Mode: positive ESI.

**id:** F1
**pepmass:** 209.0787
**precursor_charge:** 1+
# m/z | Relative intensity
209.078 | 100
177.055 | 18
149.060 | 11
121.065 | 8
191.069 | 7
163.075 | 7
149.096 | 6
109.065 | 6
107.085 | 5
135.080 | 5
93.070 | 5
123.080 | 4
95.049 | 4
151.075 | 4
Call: Likely formula C9H14O4 ([M+Na]+, ion C9H14NaO4+). This ion alone may not settle the call. (p = 0.89). Elutes at 46 s.
Assigned peaks: 209.078 = precursor; 151.075 = C9H11O2+ (loss of H3NaO2); 149.060 = C9H9O2+ (loss of H5NaO2); 121.065 = C8H9O+ (loss of CH5NaO3); 109.065 = C7H9O+ (loss of C2H5NaO3); 107.085 = C8H11+ (loss of CH3NaO4); 95.049 = C6H7O+ (loss of C3H7NaO3); 93.070 = C7H9+ (loss of C2H5NaO4)

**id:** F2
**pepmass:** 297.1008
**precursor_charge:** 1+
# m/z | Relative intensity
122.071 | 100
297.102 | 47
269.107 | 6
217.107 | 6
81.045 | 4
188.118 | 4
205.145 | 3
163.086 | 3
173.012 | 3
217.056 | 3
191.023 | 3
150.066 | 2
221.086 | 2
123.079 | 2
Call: Tentative composition C12H17N4O3S+. (p = 0.78). Elutes at 28 s.
Assigned peaks: 297.102 = precursor; 269.107 = C11H17N4O2S+ (loss of CO); 122.071 = C6H8N3+ (loss of C6H9NO3S); 81.045 = C4H5N2+

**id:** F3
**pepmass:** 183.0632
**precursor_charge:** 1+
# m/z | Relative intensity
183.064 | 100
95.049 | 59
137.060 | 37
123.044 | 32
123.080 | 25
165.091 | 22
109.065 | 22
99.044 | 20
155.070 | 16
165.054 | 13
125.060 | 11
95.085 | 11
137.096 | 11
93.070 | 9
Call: Fragments with one fitting formula: 155.070 C8H11O3+, 125.060 C7H9O2+, 123.044 C7H7O2+, 109.065 C7H9O+, 99.044 C5H7O2+, 95.085 C7H11+, 95.049 C6H7O+. Elutes at 37 s.

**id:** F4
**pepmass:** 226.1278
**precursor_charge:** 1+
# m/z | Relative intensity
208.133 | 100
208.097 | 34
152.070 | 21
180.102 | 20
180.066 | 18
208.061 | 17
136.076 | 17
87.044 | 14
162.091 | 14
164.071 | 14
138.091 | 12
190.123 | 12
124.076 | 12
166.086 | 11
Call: Fragments with one fitting formula: 138.091 C8H12NO+, 136.076 C8H10NO+, 124.076 C7H10NO+. Often a marker: 136.076 (tyrosine immonium); isomers are possible. Elutes at 35 s.

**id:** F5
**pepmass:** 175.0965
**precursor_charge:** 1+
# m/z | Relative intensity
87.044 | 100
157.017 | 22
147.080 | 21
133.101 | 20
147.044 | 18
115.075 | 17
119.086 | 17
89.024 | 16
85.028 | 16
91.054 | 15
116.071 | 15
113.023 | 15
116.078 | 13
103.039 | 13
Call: Likely formula C8H14O4 ([M+H]+, ion C8H15O4+). (p = 0.79). Elutes at 32 s.
Assigned peaks: 115.075 = C6H11O2+ (loss of C2H4O2); 113.023 = C5H5O3+ (loss of C3H10O); 103.039 = C4H7O3+ (loss of C4H8O); 91.054 = C7H7+ (loss of CH8O4); 89.024 = C3H5O3+ (loss of C5H10O); 87.044 = C4H7O2+ (loss of C4H8O2); 85.028 = C4H5O2+ (loss of C4H10O2)

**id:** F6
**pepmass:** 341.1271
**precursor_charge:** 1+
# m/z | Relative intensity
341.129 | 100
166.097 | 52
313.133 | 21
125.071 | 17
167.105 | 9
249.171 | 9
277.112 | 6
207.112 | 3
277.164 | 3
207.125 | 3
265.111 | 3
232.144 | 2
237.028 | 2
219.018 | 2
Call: Losses from the precursor: CO to 313.133, CH2O2 + H2O to 277.112. Fragments with one fitting formula: 166.097 C8H12N3O+, 125.071 C6H9N2O+. Candidate ion formulas, none certain: C14H21N4O4S+ (score 0.21, explains 93%). Elutes at 28 s.

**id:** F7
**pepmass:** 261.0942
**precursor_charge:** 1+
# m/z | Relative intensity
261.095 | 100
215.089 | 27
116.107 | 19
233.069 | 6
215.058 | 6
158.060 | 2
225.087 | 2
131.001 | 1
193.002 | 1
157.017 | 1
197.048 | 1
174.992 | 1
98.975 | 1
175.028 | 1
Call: Probably not a sample metabolite as such: calcium adduct ion, CaC9H21N2O2S+. (p = 0.60). Elutes at 32 s.

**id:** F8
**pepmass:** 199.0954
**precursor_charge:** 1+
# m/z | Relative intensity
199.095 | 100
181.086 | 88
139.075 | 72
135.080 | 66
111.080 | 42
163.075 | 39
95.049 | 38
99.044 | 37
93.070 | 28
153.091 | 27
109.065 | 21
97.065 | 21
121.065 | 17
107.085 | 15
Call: Losses from the precursor: H2O to 181.086, 2 H2O to 163.075, CH2O2 to 153.091, C2H4O2 to 139.075. Fragments with one fitting formula: 121.065 C8H9O+, 111.080 C7H11O+, 109.065 C7H9O+, 107.085 C8H11+, 99.044 C5H7O2+, 97.065 C6H9O+, 95.049 C6H7O+, 93.070 C7H9+. Elutes at 40 s.

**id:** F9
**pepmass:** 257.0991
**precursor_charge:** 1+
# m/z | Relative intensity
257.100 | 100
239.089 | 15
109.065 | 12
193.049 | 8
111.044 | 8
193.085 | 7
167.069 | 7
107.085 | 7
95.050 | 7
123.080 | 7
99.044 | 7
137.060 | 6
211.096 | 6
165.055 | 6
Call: Tentative composition C10H18NaO6+. This ion alone may not settle the call. (p = 0.89). Elutes at 36 s.
Assigned peaks: 257.100 = precursor; 239.089 = C10H16NaO5+ (loss of H2O); 165.055 = C9H9O3+ (loss of CH9NaO3); 137.060 = C8H9O2+ (loss of C2H9NaO4); 111.044 = C6H7O2+ (loss of C4H11NaO4); 109.065 = C7H9O+ (loss of C3H9NaO5); 107.085 = C8H11+ (loss of C2H7NaO6); 99.044 = C5H7O2+ (loss of C5H11NaO4); 95.050 = C6H7O+ (loss of C4H11NaO5)

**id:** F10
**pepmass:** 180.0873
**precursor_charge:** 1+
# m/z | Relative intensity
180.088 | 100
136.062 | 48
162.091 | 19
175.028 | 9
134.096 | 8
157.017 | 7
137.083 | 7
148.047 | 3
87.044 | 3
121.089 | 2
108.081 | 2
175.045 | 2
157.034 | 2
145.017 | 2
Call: Tentative composition C6H14NO5+. A better scan would help confirm this. Elutes at 27 s.

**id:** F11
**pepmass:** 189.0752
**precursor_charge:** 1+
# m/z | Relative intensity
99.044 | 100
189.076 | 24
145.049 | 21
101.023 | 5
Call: Tentative composition C8H13O5+. (p = 0.76). Elutes at 34 s.
Possible structures (probability): 1,4,7-trioxacycloundecane-8,11-dione, O=C1CCC(=O)OCCOCCO1 as [M+H]+: 0.30; bis(2-hydroxyethyl) butanedioate, O=C(CCC(=O)OCCO)OCCO as [M+H-H2O]+: 0.09; none of these: 0.61
Assigned peaks: 189.076 = precursor; 145.049 = C6H9O4+ (loss of C2H4O); 101.023 = C4H5O3+ (loss of C4H8O2); 99.044 = C5H7O2+ (loss of C3H6O3)

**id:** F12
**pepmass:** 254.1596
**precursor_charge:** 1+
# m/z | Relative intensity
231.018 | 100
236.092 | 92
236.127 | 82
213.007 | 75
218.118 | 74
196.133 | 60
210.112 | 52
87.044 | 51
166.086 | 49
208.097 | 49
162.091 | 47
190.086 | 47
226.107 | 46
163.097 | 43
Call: Tentative composition C10H24NO6+. This ion alone may not settle the call. Elutes at 34 s.

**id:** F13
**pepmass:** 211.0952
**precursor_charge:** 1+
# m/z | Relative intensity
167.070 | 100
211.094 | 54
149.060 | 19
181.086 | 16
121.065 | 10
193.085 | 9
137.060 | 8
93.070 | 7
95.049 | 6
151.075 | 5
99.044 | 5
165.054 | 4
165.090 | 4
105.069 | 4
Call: Tentative composition C9H16NaO4+. This spectrum alone may not be enough to confirm it. Elutes at 44 s.

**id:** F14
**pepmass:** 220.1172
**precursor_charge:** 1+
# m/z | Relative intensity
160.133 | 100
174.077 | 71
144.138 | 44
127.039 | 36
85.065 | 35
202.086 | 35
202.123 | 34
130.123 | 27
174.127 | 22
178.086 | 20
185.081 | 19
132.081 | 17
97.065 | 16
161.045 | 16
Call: Tentative composition C9H18NO5+. A better scan would help confirm this. (p = 0.56). Elutes at 46 s.
Assigned peaks: 185.081 = C9H13O4+ (loss of H2O + NH3); 174.077 = C7H12NO4+ (loss of C2H6O); 161.045 = C6H9O5+ (loss of C3H9N); 130.123 = C7H16NO+ (loss of C2H2O4); 127.039 = C6H7O3+ (loss of C3H11NO2); 97.065 = C6H9O+ (loss of C3H9NO4); 85.065 = C5H9O+ (loss of C4H9NO4)

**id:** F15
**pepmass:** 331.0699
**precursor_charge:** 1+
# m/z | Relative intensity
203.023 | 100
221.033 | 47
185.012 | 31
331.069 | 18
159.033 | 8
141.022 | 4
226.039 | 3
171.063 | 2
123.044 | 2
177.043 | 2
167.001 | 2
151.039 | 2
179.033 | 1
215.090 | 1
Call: Losses from the precursor: C6H10O4 to 185.012. Candidate ion formulas, none certain: C11H15N4O6S+ (score 0.12, explains 84%). Elutes at 47 s.

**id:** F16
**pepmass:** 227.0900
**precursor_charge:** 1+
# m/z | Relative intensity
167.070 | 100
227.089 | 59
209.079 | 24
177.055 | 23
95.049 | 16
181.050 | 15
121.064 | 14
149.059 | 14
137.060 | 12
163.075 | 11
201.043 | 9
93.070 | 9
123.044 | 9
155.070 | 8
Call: Tentative composition C9H16NaO5+. (p = 0.56). Elutes at 38 s.
Assigned peaks: 227.089 = precursor; 209.079 = C9H14NaO4+ (loss of H2O); 167.070 = C9H11O3+ (loss of H5NaO2); 155.070 = C8H11O3+ (loss of CH5NaO2); 149.059 = C9H9O2+ (loss of H7NaO3); 137.060 = C8H9O2+ (loss of CH7NaO3); 123.044 = C7H7O2+ (loss of C2H9NaO3); 121.064 = C8H9O+ (loss of CH7NaO4); 95.049 = C6H7O+ (loss of C3H9NaO4); 93.070 = C7H9+ (loss of C2H7NaO5)

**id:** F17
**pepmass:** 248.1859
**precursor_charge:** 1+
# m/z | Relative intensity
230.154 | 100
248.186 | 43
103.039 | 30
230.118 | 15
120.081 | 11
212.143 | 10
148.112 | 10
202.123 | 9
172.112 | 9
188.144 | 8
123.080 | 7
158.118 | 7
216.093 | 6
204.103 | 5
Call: Tentative composition C12H26NO4+. A better scan would help confirm this. Elutes at 43 s.

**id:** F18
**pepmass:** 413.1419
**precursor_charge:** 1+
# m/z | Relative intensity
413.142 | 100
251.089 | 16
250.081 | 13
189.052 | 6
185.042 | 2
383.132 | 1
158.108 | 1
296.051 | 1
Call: [M+Na]+ of C17H26O10; a weak lead is COc1cc(CC(O)CO)cc(OC)c1OC1OC(CO)C(O)C(O)C1O or something close to it. (p = 0.63). Elutes at 43 s.
Possible structures for C17H26O10 [M+Na]+ (probability): COc1cc(CC(O)CO)cc(OC)c1OC1OC(CO)C(O)C(O)C1O: 0.63; none of these: 0.37
Assigned peaks: 413.142 = precursor; 383.132 = C16H24NaO9+ (loss of CH2O); 251.089 = C11H16NaO5+ (loss of C6H10O5); 250.081 = C11H15NaO5+•; 189.052 = C9H10NaO3+; 185.042 = C6H10NaO5+

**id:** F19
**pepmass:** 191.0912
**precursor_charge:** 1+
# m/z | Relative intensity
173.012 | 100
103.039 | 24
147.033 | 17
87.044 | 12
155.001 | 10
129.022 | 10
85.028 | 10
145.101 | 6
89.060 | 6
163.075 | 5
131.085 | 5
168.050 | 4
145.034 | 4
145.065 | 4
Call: Tentative composition C8H15O5+. This ion alone may not settle the call. Elutes at 31 s.

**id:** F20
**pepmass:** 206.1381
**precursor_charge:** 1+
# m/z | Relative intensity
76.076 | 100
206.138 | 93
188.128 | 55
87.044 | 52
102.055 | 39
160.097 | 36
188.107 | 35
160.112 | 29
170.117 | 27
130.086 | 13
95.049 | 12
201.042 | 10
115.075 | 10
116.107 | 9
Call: Tentatively Dexpanthenol, CC(C)(CO)C(O)C(=O)NCCCO (C9H19NO4, [M+H]+). (p = 0.70). Elutes at 35 s.
Possible structures for C9H19NO4 [M+H]+ (probability): Dexpanthenol, CC(C)(CO)C(O)C(=O)NCCCO: 0.70; none of these: 0.30
Assigned peaks: 206.138 = precursor; 188.128 = C9H18NO3+ (loss of H2O); 170.117 = C9H16NO2+ (loss of 2 H2O); 160.097 = C7H14NO3+ (loss of C2H6O); 130.086 = C6H12NO2+ (loss of C3H8O2); 116.107 = C6H14NO+ (loss of C3H6O3); 115.075 = C6H11O2+ (loss of C3H9NO2); 102.055 = C4H8NO2+ (loss of C5H12O2); 95.049 = C6H7O+ (loss of C3H13NO3); 87.044 = C4H7O2+ (loss of C5H13NO2); 76.076 = C3H10NO+ (loss of C6H10O3)

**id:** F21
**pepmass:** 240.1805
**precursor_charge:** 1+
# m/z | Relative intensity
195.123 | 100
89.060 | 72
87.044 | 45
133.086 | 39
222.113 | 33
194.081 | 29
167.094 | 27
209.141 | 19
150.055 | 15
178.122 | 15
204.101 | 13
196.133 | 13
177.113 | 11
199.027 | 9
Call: Tentative composition C10H26NO5+. (p = 0.64). Elutes at 34 s.
Possible structures for C10H22O5 [M+NH4]+ (probability): 3,6,9,12-Tetraoxatetradecan-1-ol, CCOCCOCCOCCOCCO: 0.27; none of these: 0.73
Assigned peaks: 195.123 = C8H19O5+ (loss of C2H7N); 177.113 = C8H17O4+ (loss of C2H9NO); 89.060 = C4H9O2+ (loss of C6H17NO3); 87.044 = C4H7O2+ (loss of C6H19NO3)

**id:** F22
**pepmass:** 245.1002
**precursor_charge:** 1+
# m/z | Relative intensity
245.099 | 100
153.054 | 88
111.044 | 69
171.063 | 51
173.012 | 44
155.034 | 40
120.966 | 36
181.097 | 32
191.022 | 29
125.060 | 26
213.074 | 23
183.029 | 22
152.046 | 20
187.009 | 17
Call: Losses from the precursor: CH4O to 213.074. Fragments with one fitting formula: 155.034 C7H7O4+, 153.054 C8H9O3+, 111.044 C6H7O2+. Elutes at 29 s.

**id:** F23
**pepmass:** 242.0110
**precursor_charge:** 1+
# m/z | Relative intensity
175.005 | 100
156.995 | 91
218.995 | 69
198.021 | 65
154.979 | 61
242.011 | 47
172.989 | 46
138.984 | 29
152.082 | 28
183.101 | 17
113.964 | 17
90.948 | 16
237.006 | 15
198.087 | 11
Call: Probably not a sample metabolite as such: iron adduct ion, FeC8H12NO4+. (p = 0.91). Elutes at 47 s.

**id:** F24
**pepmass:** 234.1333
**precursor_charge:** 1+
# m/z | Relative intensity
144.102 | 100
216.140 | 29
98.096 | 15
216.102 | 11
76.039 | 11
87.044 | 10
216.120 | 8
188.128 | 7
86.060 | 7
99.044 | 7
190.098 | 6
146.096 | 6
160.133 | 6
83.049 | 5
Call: Likely formula C10H19NO5 ([M+H]+, ion C10H20NO5+). Likely class: Carboxylic acids and derivatives. A better scan would help confirm this. (p = 0.84). Elutes at 37 s.
Possible structures for C10H19NO5 [M+H]+ (probability): CC(C)CC(NC(C(=O)O)C(C)O)C(=O)O: 0.19; none of these: 0.81
Assigned peaks: 188.128 = C9H18NO3+ (loss of CH2O2); 160.133 = C8H18NO2+ (loss of C2H2O3); 144.102 = C7H14NO2+ (loss of C3H6O3); 99.044 = C5H7O2+ (loss of C5H13NO3); 98.096 = C6H12N+ (loss of C4H8O5); 87.044 = C4H7O2+ (loss of C6H13NO3); 86.060 = C4H8NO+ (loss of C6H12O4); 83.049 = C5H7O+ (loss of C5H13NO4); 76.039 = C2H6NO2+ (loss of C8H14O3)

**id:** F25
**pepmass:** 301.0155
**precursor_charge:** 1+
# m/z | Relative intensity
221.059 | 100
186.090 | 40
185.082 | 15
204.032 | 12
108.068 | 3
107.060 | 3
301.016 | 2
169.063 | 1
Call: Losses from the precursor: SO3 to 221.059. Candidate ion formulas, none certain: C10H10ClN4O3S+ (score 0.38, explains 96%). Elutes at 39 s.

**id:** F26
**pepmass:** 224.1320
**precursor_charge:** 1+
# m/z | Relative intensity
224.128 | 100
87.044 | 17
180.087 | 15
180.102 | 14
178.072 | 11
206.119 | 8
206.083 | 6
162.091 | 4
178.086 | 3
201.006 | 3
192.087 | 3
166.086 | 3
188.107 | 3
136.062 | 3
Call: Unassigned. Elutes at 28 s.

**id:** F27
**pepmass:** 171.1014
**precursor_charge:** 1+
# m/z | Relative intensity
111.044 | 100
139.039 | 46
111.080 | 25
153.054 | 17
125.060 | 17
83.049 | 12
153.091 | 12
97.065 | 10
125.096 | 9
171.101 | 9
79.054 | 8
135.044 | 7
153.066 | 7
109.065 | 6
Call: Likely formula C9H14O3 ([M+H]+, ion C9H15O3+). (p = 0.80). Elutes at 44 s.
Assigned peaks: 171.101 = precursor; 153.091 = C9H13O2+ (loss of H2O); 125.060 = C7H9O2+ (loss of C2H6O); 111.080 = C7H11O+ (loss of C2H4O2); 111.044 = C6H7O2+ (loss of C3H8O); 109.065 = C7H9O+ (loss of C2H6O2); 97.065 = C6H9O+ (loss of C3H6O2); 83.049 = C5H7O+ (loss of C4H8O2); 79.054 = C6H7+ (loss of C3H8O3)

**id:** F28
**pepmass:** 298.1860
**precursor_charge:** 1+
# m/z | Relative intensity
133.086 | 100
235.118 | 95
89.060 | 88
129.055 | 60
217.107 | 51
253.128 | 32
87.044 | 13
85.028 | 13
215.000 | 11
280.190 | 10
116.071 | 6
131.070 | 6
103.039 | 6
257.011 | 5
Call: Tentative composition C12H28NO7+. (p = 0.58). Elutes at 40 s.
Assigned peaks: 253.128 = C10H21O7+ (loss of C2H7N); 235.118 = C10H19O6+ (loss of C2H9NO); 217.107 = C10H17O5+ (loss of C2H11NO2); 131.070 = C6H11O3+ (loss of C6H17NO4); 129.055 = C6H9O3+ (loss of C6H19NO4); 116.071 = C5H10NO2+ (loss of C7H18O5); 103.039 = C4H7O3+ (loss of C8H21NO4); 89.060 = C4H9O2+; 87.044 = C4H7O2+; 85.028 = C4H5O2+

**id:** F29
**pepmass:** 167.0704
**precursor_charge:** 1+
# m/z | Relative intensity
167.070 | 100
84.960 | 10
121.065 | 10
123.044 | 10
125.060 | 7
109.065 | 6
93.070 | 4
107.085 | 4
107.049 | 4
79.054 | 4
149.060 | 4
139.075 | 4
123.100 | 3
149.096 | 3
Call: Ion formula C9H11O3+; adduct and structure open. (p = 1.00). Elutes at 29 s.
Assigned peaks: 167.070 = precursor; 149.060 = C9H9O2+ (loss of H2O); 139.075 = C8H11O2+ (loss of CO); 125.060 = C7H9O2+ (loss of C2H2O); 123.044 = C7H7O2+ (loss of C2H4O); 121.065 = C8H9O+ (loss of CH2O2); 109.065 = C7H9O+ (loss of C2H2O2); 107.049 = C7H7O+ (loss of C2H4O2); 93.070 = C7H9+ (loss of C2H2O3); 79.054 = C6H7+ (loss of C3H4O3)

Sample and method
Study organism: Homo sapiens
Instrument: Q Exactive
Extract: ethanol
Material: surface swab
Setting: house
Data set: Homechem LCMS data
